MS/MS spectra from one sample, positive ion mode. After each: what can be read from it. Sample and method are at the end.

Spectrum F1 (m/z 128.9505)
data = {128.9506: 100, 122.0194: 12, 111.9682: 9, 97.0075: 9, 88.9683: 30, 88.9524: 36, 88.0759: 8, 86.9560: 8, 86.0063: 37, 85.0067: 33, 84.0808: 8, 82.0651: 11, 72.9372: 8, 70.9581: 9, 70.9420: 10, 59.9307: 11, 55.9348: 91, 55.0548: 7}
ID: Reads as inorganic or metal-containing ion. (p = 0.80). Eluted at 5.1 min.

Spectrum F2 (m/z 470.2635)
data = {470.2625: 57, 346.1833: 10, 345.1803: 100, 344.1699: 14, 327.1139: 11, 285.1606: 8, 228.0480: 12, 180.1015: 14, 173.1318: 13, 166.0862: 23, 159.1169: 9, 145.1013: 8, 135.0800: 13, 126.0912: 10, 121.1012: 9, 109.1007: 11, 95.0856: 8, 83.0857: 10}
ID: Fragments with one fitting formula: 173.1318 C13H17+, 159.1169 C12H15+, 145.1013 C11H13+, 126.0912 C7H12NO+, 121.1012 C9H13+, 109.1007 C8H13+, 95.0856 C7H11+, 83.0857 C6H11+. No formula scored well. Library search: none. Eluted at 5.2 min.

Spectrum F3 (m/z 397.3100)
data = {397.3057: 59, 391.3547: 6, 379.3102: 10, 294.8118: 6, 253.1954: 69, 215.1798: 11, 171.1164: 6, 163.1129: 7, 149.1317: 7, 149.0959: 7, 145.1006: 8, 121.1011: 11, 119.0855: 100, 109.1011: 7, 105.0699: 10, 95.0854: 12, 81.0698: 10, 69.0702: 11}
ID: Formula candidates: C27H41O2+ (81% of fragment height). Under C27H41O2+: assigned ions: 253.1954 C19H25+, 215.1798 C16H23+, 171.1164 C13H15+, 149.1317 C11H17+, 149.0959 C10H13O+, 145.1006 C11H13+, 121.1011 C9H13+, 119.0855 C9H11+, 109.1011 C8H13+, 105.0699 C8H9+, 95.0854 C7H11+, 81.0698 C6H9+, 69.0702 C5H9+. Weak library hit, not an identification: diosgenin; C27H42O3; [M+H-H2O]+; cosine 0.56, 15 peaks. Eluted at 5.6 min.

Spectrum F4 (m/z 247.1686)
data = {247.1688: (38, "C16H23O2+ (precursor)"), 210.8079: 6, 202.1673: 6, 201.1636: (100, "C15H21+ loss of CH2O2"), 145.1015: (13, "C11H13+ loss of C5H10O2"), 133.1010: (13, "C10H13+ loss of C6H10O2"), 124.0870: 21, 121.1012: (6, "C9H13+ loss of C7H10O2"), 119.0852: (10, "C9H11+ loss of C7H12O2"), 107.0856: (8, "C8H11+ loss of C8H12O2"), 93.0701: (6, "C7H9+ loss of C9H14O2"), 85.9113: 6, 79.9699: 4, 69.0252: 5}
ID: C16H23O2+; most likely C16H22O2 as [M+H]+. No structure assigned. (p = 0.89). Eluted at 5.7 min.
Chance of each structure for C16H22O2 [M+H]+: 2-[4-[(1R,2R)-2-methylcyclohexyl]phenyl]propanoic acid, CC(C(=O)O)c1ccc(C2CCCCC2C)cc1: 0.12; none of these: 0.88

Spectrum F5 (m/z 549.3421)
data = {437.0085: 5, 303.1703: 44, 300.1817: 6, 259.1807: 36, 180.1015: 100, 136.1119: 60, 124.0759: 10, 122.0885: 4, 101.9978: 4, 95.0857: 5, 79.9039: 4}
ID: Fragments with one fitting formula: 136.1119 C9H14N+, 124.0759 C7H10NO+, 95.0857 C7H11+. No formula scored well. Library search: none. Eluted at 5.7 min.

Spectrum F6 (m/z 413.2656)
data = {413.2656: (100, "C24H38NaO4+ (precursor)"), 205.1588: (10, "C14H21O+"), 201.1635: (3, "C15H21+"), 189.1636: (1, "C14H21+"), 187.1478: (9, "C14H19+"), 177.1637: (2, "C13H21+"), 173.1324: (3, "C13H17+"), 161.1324: (1, "C12H17+"), 159.1169: (4, "C12H15+"), 149.0956: (3, "C10H13O+"), 145.1010: (5, "C11H13+"), 135.1167: (2, "C10H15+"), 133.1010: (2, "C10H13+"), 121.1011: (3, "C9H13+"), 119.0852: (3, "C9H11+"), 109.1011: (10, "C8H13+"), 107.0851: (3, "C8H11+"), 95.0854: (5, "C7H11+")}
ID: [M+Na]+ of C24H38O4; a weak lead is 7alpha-hydroxy-3-oxo-5beta-cholan-24-oate, CC(CCC(=O)O)C1CCC2C3C(O)CC4CC(=O)CCC4(C)C3CCC12C or something close to it. Likely class: Steroids and steroid derivatives. Another ion of the same compound would help confirm this. (p = 0.64). Eluted at 5.8 min.

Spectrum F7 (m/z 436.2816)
data = {436.2793: (10, "C21H43NO6P+ (precursor)"), 418.2715: (8, "C21H41NO5P+ loss of H2O"), 334.8966: 6, 282.2781: (69, "C18H36NO+ loss of C3H7O5P"), 264.2686: (100, "C18H34N+ loss of C3H9O6P"), 187.1483: (6, "C14H19+"), 155.0100: (26, "C3H8O5P+"), 136.9997: (7, "C3H6O4P+"), 109.1010: (6, "C8H13+"), 107.0852: (7, "C8H11+"), 105.0698: (6, "C8H9+"), 98.9839: (20, "H4O4P+"), 95.0854: (26, "C7H11+"), 93.0697: (6, "C7H9+"), 84.0810: (6, "C5H10N+"), 81.0698: (11, "C6H9+"), 69.0702: (7, "C5H9+"), 67.0546: (6, "C5H7+")}
ID: A weak lead: LPE O-16:2, C21H42NO6P, [M+H]+. (p = 0.67). Eluted at 6.0 min.

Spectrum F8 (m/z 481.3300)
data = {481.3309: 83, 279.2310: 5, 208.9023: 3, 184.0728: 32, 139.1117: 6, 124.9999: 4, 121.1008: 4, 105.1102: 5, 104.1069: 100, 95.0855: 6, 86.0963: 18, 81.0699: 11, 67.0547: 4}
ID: Fragments with one fitting formula: 139.1117 C9H15O+, 104.1069 C5H14NO+, 95.0855 C7H11+, 86.0963 C5H12N+, 81.0699 C6H9+. Possible markers: 104.1069 (choline). No formula scored well. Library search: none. Eluted at 6.0 min.

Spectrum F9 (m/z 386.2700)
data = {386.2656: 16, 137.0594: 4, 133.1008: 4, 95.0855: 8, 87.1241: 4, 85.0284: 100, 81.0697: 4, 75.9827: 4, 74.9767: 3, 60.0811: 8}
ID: Fragments with one fitting formula: 95.0855 C7H11+, 85.0284 C4H5O2+, 60.0811 C3H10N+. Possible markers: 85.0284 (the acylcarnitine marker). Formula candidates: C24H36NO3+ (75% of fragment height). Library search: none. Eluted at 6.3 min.

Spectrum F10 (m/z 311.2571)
data = {279.2310: (76, "C18H31O2+ loss of CH4O"), 261.2215: (29, "C18H29O+ loss of CH6O2"), 243.2103: (24, "C18H27+ loss of CH8O3"), 147.1167: (44, "C11H15+ loss of C8H20O3"), 135.1169: (28, "C10H15+ loss of C9H20O3"), 133.1011: (29, "C10H13+ loss of C9H22O3"), 123.1169: (30, "C9H15+ loss of C10H20O3"), 121.1009: (33, "C9H13+ loss of C10H22O3"), 113.0961: (33, "C7H13O+ loss of C12H22O2"), 109.1011: (31, "C8H13+"), 99.0805: (100, "C6H11O+"), 97.1010: (31, "C7H13+"), 95.0854: (65, "C7H11+"), 85.1013: (50, "C6H13+"), 81.0700: (79, "C6H9+"), 71.0858: (99, "C5H11+"), 69.0701: (22, "C5H9+"), 67.0545: (56, "C5H7+")}
ID: A weak lead: FA 18:2;O methyl ester, C19H34O3, [M+H]+. (p = 0.64). Eluted at 6.5 min.

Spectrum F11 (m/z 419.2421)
data = {401.3350: 4, 237.1125: (14, "C13H17O4+ loss of C11H18O2"), 235.0956: 4, 219.1025: 4, 197.0807: (100, "C10H13O4+"), 181.0858: (4, "C10H13O3+"), 169.0861: (5, "C9H13O3+"), 161.1322: (6, "C12H17+"), 147.1168: (6, "C11H15+"), 145.1012: (5, "C11H13+"), 135.1169: (4, "C10H15+"), 133.1009: (5, "C10H13+"), 109.1011: (5, "C8H13+"), 107.0854: (12, "C8H11+"), 99.0802: (4, "C6H11O+"), 95.0854: (12, "C7H11+"), 93.0698: (5, "C7H9+"), 81.0700: (14, "C6H9+")}
ID: C24H35O6+; most likely C24H34O6 as [M+H]+. No structure assigned. (p = 0.77). Eluted at 6.7 min.

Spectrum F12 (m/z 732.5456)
data = {257.2484: 3, 177.1118: (11, "C8H17O4+"), 133.0858: (45, "C6H13O3+"), 117.0908: (10, "C6H13O2+"), 89.0597: (100, "C4H9O2+"), 87.0441: (9, "C4H7O2+"), 85.1011: (14, "C6H13+"), 73.0650: 4, 71.0858: (18, "C5H11+"), 57.0703: (25, "C4H9+")}
ID: [M+NH4]+ of C36H74O13; a weak lead is CCCCCCCCCCCCOCCOCCOCCOCCOCCOCCOCCOCCOCCOCCOCCOCCO or something close to it. Likely class: Organooxygen compounds. (p = 0.56). Eluted at 7.0 min.
Chance of each structure for C36H74O13 [M+NH4]+: CCCCCCCCCCCCOCCOCCOCCOCCOCCOCCOCCOCCOCCOCCOCCOCCO: 0.56; none of these: 0.44

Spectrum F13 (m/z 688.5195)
data = {177.1122: (15, "C8H17O4+"), 133.0859: (40, "C6H13O3+"), 117.0909: (9, "C6H13O2+"), 99.1170: 3, 97.1013: (6, "C7H13+"), 89.0597: (100, "C4H9O2+"), 87.0440: (10, "C4H7O2+"), 85.1013: (21, "C6H13+"), 73.0650: (10, "C4H9O+"), 71.0858: (28, "C5H11+"), 57.0703: (29, "C4H9+")}
ID: [M+NH4]+ of C34H70O12; a weak lead is CCCCCCCCCCCCOCCOCCOCCOCCOCCOCCOCCOCCOCCOCCOCCO or something close to it. Likely class: Organooxygen compounds. (p = 0.57). Eluted at 7.0 min.
Chance of each structure for C34H70O12 [M+NH4]+: CCCCCCCCCCCCOCCOCCOCCOCCOCCOCCOCCOCCOCCOCCOCCO: 0.57; none of these: 0.43

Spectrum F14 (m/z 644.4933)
data = {257.2482: (5, "C16H33O2+"), 177.1119: (13, "C8H17O4+"), 133.0858: (50, "C6H13O3+"), 117.0909: (6, "C6H13O2+"), 97.1010: (6, "C7H13+"), 89.0597: (100, "C4H9O2+"), 87.0440: (7, "C4H7O2+"), 85.1011: (15, "C6H13+"), 73.0651: (10, "C4H9O+"), 71.0858: (25, "C5H11+"), 57.0703: (27, "C4H9+")}
ID: [M+NH4]+ of C32H66O11; a weak lead is CCCCCCCCCCCCOCCOCCOCCOCCOCCOCCOCCOCCOCCOCCO or something close to it. Likely class: Organooxygen compounds. (p = 0.54). Eluted at 7.1 min.
Chance of each structure for C32H66O11 [M+NH4]+: CCCCCCCCCCCCOCCOCCOCCOCCOCCOCCOCCOCCOCCOCCO: 0.54; none of these: 0.46

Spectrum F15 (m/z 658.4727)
data = {469.5526: 4, 358.7611: 4, 179.7950: 3, 177.1120: (6, "C8H17O4+"), 139.9308: 4, 133.0858: (25, "C6H13O3+"), 131.0695: (5, "C6H11O3+"), 125.0126: 3, 117.0905: (6, "C6H13O2+"), 103.0752: (4, "C5H11O2+"), 103.0389: (100, "C4H7O3+"), 89.0597: (53, "C4H9O2+"), 87.0440: (6, "C4H7O2+"), 85.1012: (23, "C6H13+"), 73.0651: (7, "C4H9O+"), 71.0857: (23, "C5H11+"), 59.0496: (4, "C3H7O+"), 57.0703: (29, "C4H9+")}
ID: [M+NH4]+ of C32H64O12; a weak lead is CCCCCCCCCCCCOCCOCCOCCOCCOCCOCCOCCOCCOCCOCC(=O)O or something close to it. Likely class: Carboxylic acids and derivatives. (p = 0.70). Eluted at 7.1 min.
Chance of each structure for C32H64O12 [M+NH4]+: CCCCCCCCCCCCOCCOCCOCCOCCOCCOCCOCCOCCOCCOCC(=O)O: 0.70; none of these: 0.30

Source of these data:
Organism: Mus musculus
Mass spectrometer: Q Exactive
Method: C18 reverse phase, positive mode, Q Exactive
Treatment: BBS (control)
Latitude and longitude as deposited: 42.06 N, 87.67 W
Sleep: ad libitum
Material: stool
Strain: C57BL/6N
Time: surgery
Extract: methanol-water (1:1)
Study: ONR Primary - Stool
